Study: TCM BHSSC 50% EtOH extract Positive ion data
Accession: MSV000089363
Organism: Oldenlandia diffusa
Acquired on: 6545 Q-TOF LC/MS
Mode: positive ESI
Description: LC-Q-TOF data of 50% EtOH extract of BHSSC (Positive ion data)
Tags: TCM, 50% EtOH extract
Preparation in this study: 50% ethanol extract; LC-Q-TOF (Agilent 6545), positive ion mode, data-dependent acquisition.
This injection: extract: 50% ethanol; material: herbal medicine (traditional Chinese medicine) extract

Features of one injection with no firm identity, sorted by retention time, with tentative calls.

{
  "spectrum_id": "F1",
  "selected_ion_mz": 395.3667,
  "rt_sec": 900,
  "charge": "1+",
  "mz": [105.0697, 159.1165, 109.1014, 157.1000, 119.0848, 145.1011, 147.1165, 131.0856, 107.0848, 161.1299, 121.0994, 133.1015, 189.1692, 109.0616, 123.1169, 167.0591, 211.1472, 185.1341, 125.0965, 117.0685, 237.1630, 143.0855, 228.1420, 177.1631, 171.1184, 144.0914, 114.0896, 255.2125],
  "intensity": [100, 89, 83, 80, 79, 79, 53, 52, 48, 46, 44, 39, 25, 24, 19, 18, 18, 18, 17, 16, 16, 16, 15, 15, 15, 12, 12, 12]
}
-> Ion formula probably C29H47+.
Peaks: 211.1472 = C16H19+ | 177.1631 = C13H21+ | 159.1165 = C12H15+ | 157.1000 = C12H13+ | 147.1165 = C11H15+ | 145.1011 = C11H13+ | 143.0855 = C11H11+ | 131.0856 = C10H11+ | 123.1169 = C9H15+ | 119.0848 = C9H11+ | 117.0685 = C9H9+ | 109.1014 = C8H13+ | 107.0848 = C8H11+ | 105.0697 = C8H9+

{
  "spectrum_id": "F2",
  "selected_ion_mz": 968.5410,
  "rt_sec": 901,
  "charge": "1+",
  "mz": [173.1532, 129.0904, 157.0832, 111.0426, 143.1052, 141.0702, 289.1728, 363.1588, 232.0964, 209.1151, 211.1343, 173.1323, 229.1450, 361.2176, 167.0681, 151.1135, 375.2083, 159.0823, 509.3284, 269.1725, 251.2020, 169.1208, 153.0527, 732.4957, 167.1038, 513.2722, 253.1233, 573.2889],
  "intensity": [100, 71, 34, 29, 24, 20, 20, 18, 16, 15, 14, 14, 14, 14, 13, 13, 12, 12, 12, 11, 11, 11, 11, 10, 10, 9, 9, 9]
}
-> Fragments with one fitting formula: 173.1532 C10H21O2+, 129.0904 C7H13O2+.

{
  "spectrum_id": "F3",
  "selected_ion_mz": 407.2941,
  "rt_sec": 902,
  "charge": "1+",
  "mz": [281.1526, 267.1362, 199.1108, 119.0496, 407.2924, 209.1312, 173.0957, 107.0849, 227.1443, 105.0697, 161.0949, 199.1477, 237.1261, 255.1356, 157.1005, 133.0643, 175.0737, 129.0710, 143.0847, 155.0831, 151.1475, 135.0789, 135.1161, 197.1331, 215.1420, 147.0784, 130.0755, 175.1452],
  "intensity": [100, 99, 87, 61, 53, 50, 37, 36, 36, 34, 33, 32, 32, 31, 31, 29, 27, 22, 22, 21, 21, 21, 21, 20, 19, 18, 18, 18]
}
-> Candidate ion formulas, none certain: C28H39O2+, score 0.44. Fragments with one fitting formula: 157.1005 C12H13+, 151.1475 C11H19+, 143.0847 C11H11+, 135.1161 C10H15+, 107.0849 C8H11+, 105.0697 C8H9+.

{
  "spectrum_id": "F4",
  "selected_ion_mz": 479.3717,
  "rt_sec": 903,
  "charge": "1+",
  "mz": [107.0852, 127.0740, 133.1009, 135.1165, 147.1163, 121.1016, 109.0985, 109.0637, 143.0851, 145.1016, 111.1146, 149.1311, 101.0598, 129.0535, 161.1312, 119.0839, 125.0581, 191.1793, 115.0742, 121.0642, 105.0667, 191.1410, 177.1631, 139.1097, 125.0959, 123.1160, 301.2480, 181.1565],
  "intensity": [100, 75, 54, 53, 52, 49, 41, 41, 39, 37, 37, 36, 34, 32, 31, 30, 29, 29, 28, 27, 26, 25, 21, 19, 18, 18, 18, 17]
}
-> The ion is C29H51O5+. This scan alone may not settle the call.
Peaks: 191.1793 = C14H23+ | 177.1631 = C13H21+ | 161.1312 = C12H17+ | 149.1311 = C11H17+ | 147.1163 = C11H15+ | 143.0851 = C11H11+ | 135.1165 = C10H15+ | 129.0535 = C6H9O3+ | 127.0740 = C7H11O2+ | 125.0959 = C8H13O+ | 125.0581 = C7H9O2+ | 123.1160 = C9H15+ | 121.0642 = C8H9O+ | 115.0742 = C6H11O2+ | 109.0637 = C7H9O+ | 107.0852 = C8H11+ | 101.0598 = C5H9O2+

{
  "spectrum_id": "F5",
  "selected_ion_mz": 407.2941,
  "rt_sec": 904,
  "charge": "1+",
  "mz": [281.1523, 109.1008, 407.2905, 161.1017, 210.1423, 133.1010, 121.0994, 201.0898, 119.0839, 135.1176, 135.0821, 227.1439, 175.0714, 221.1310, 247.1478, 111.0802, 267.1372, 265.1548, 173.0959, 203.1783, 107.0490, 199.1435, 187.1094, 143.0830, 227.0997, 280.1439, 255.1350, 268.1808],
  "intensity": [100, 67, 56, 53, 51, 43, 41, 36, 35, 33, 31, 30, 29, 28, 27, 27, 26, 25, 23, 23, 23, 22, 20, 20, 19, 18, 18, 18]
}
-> Fragments with one fitting formula: 111.0802 C7H11O+, 109.1008 C8H13+, 107.0490 C7H7O+.

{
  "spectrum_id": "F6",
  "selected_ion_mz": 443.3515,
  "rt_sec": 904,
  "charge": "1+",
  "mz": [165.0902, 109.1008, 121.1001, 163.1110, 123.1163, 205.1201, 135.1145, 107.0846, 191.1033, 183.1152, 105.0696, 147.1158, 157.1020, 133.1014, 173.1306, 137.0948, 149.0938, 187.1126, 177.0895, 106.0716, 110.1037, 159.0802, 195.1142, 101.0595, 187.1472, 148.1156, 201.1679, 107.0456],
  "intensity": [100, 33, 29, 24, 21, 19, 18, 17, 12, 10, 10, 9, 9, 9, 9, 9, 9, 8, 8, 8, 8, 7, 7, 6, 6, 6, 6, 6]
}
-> Likely formula C29H46O3 ([M+H]+, ion C29H47O3+). Class: Prenol lipids.
Peaks: 187.1472 = C14H19+ | 183.1152 = C14H15+ | 177.0895 = C11H13O2+ | 165.0902 = C10H13O2+ | 163.1110 = C11H15O+ | 159.0802 = C11H11O+ | 147.1158 = C11H15+ | 137.0948 = C9H13O+ | 123.1163 = C9H15+ | 109.1008 = C8H13+ | 107.0846 = C8H11+ | 105.0696 = C8H9+ | 101.0595 = C5H9O2+

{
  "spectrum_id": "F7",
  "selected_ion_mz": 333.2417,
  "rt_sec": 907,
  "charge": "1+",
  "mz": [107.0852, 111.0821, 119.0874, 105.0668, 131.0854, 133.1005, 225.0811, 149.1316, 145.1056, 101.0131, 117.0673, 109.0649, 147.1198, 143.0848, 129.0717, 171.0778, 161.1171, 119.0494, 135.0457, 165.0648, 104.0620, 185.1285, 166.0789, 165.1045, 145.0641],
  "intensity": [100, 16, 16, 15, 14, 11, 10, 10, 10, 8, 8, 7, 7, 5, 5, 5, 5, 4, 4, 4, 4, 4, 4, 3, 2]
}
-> Likely formula C21H32O3 ([M+H]+, ion C21H33O3+).
Peaks: 161.1171 = C8H17O3+ | 149.1316 = C11H17+ | 143.0848 = C11H11+ | 131.0854 = C10H11+ | 119.0494 = C8H7O+ | 109.0649 = C7H9O+ | 107.0852 = C8H11+

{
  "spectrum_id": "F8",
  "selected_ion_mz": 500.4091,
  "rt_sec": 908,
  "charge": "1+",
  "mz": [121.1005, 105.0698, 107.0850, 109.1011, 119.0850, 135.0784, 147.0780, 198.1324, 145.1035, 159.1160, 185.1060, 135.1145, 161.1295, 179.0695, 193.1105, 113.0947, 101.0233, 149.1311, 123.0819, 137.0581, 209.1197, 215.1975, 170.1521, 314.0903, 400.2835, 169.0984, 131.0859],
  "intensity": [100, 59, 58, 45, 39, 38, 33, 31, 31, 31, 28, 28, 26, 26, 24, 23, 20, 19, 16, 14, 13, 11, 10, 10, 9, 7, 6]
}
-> Ion formula probably C32H54NO3+.
Peaks: 400.2835 = C25H38NO3+ | 209.1197 = C15H15N+• | 179.0695 = C10H11O3+ | 159.1160 = C12H15+ | 149.1311 = C11H17+ | 137.0581 = C8H9O2+ | 119.0850 = C9H11+ | 113.0947 = C7H13O+ | 109.1011 = C8H13+ | 107.0850 = C8H11+ | 105.0698 = C8H9+ | 101.0233 = C4H5O3+

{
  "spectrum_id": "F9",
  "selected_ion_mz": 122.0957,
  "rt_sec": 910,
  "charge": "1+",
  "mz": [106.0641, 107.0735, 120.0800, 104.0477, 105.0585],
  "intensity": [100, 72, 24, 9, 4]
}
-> [M+H]+ of C8H11N; best candidate, uncertain: N,N-Dimethylaniline, CN(C)c1ccccc1. Class: Pyridines and derivatives.
Possible structures for C8H11N [M+H]+ (probability): N,N-Dimethylaniline, CN(C)c1ccccc1 (59%) | 2,4,6-Trimethylpyridine, Cc1cc(C)nc(C)c1 (5%) | other (36%)
Peaks: 106.0641 = C7H8N+

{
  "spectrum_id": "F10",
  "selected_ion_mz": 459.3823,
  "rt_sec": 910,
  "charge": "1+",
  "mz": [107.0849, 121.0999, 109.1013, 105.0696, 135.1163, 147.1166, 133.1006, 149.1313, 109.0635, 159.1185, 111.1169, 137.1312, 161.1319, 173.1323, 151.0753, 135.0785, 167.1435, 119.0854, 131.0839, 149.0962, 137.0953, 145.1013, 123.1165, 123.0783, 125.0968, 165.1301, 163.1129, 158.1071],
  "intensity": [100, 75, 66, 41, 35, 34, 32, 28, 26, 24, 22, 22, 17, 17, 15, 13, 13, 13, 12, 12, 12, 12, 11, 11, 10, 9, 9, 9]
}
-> Likely formula C30H50O3 ([M+H]+, ion C30H51O3+).
Peaks: 173.1323 = C13H17+ | 161.1319 = C12H17+ | 151.0753 = C9H11O2+ | 149.1313 = C11H17+ | 149.0962 = C10H13O+ | 147.1166 = C11H15+ | 145.1013 = C11H13+ | 137.1312 = C10H17+ | 137.0953 = C9H13O+ | 135.1163 = C10H15+ | 131.0839 = C10H11+ | 123.1165 = C9H15+ | 119.0854 = C9H11+ | 111.1169 = C8H15+ | 109.1013 = C8H13+ | 109.0635 = C7H9O+ | 107.0849 = C8H11+ | 105.0696 = C8H9+

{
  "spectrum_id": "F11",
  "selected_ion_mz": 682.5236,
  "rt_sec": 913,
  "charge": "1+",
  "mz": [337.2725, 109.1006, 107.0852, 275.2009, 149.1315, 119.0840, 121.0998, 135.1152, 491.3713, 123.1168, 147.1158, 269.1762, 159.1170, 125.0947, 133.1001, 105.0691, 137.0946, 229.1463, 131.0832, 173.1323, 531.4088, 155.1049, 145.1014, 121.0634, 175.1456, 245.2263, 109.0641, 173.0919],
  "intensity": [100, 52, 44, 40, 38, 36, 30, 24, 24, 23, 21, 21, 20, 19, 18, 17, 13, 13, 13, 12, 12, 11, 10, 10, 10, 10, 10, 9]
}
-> Ion formula probably C39H72NO8+.
Peaks: 491.3713 = C30H51O5+ | 337.2725 = C21H37O3+ | 269.1762 = C18H23NO+• | 173.1323 = C13H17+ | 149.1315 = C11H17+ | 147.1158 = C11H15+ | 145.1014 = C11H13+ | 137.0946 = C9H13O+ | 135.1152 = C10H15+ | 125.0947 = C8H13O+ | 123.1168 = C9H15+ | 121.0634 = C8H9O+ | 119.0840 = C9H11+ | 109.1006 = C8H13+ | 109.0641 = C7H9O+ | 107.0852 = C8H11+ | 105.0691 = C8H9+

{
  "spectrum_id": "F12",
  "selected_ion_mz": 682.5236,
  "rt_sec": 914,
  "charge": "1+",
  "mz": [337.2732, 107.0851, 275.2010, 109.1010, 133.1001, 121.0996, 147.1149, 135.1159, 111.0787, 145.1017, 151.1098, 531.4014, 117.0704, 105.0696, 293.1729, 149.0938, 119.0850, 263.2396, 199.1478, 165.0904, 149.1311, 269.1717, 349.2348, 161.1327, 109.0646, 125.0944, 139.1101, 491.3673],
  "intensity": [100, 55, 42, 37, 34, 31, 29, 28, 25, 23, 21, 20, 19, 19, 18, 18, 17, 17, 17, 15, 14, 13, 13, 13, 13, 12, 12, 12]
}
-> Ion formula probably C39H72NO8+.
Peaks: 349.2348 = C21H33O4+ | 337.2732 = C21H37O3+ | 293.1729 = C17H25O4+ | 199.1478 = C15H19+ | 165.0904 = C10H13O2+ | 149.1311 = C11H17+ | 139.1101 = C9H15O+ | 135.1159 = C10H15+ | 119.0850 = C9H11+ | 109.1010 = C8H13+ | 109.0646 = C7H9O+ | 107.0851 = C8H11+ | 105.0696 = C8H9+

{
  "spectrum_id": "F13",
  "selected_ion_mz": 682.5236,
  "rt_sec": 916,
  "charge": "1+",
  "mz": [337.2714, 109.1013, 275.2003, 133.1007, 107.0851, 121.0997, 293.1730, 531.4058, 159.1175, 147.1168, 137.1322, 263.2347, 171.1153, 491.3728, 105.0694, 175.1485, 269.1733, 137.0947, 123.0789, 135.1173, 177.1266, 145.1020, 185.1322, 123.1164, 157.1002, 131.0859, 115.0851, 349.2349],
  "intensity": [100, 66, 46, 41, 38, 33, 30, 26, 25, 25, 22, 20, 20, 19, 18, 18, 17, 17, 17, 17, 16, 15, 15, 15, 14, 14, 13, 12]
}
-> Ion formula probably C39H72NO8+.
Peaks: 349.2349 = C21H33O4+ | 337.2714 = C21H37O3+ | 293.1730 = C17H25O4+ | 269.1733 = C15H25O4+ | 263.2347 = C18H31O+ | 185.1322 = C14H17+ | 177.1266 = C12H17O+ | 171.1153 = C13H15+ | 157.1002 = C12H13+ | 147.1168 = C11H15+ | 137.1322 = C10H17+ | 137.0947 = C9H13O+ | 123.1164 = C9H15+ | 123.0789 = C8H11O+ | 109.1013 = C8H13+ | 107.0851 = C8H11+ | 105.0694 = C8H9+

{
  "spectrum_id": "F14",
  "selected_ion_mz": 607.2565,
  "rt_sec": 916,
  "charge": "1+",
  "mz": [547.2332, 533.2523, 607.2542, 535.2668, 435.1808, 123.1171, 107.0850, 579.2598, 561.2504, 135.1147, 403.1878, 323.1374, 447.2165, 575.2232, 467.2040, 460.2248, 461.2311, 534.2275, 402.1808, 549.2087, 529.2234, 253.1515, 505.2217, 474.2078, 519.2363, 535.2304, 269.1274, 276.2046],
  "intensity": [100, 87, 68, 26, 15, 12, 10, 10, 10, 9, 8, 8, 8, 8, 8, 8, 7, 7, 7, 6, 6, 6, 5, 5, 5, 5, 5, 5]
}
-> Candidate ion formulas, none certain: C32H39N4O6S+, score 0.11. Losses from the precursor: C2H4O2 to 547.2332. Fragments with one fitting formula: 107.0850 C8H11+.

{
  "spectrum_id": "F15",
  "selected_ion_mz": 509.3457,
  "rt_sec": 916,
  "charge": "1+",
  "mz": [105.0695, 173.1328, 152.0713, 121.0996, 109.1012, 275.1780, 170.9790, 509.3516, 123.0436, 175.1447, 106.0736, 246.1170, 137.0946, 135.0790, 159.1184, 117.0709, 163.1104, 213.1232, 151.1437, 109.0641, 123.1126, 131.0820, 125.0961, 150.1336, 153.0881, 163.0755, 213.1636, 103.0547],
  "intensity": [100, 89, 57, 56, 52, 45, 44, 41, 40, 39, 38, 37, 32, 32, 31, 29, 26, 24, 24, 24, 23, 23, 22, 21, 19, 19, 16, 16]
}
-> Ion formula probably C29H49O7+.
